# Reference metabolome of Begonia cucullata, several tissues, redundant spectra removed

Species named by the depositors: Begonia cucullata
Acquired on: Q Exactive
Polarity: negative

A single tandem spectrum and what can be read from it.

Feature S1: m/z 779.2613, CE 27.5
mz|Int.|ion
399.130|541|C18H23O10-
399.090|216|
379.161|225|C16H27O10-
367.067|290|C16H15O10-
251.114|1000|C10H19O7-
161.024|992|C9H5O3-
134.038|194|C8H6O2-•
133.030|301|C8H5O2-
129.019|204|C5H5O4-
101.024|426|C4H5O3-
85.030|394|C4H5O2-
71.014|471|C3H3O2-
59.014|443|C2H3O2-
57.034|253|C3H5O-
Ion formula probably C33H47O21-. Confidence 0.83.
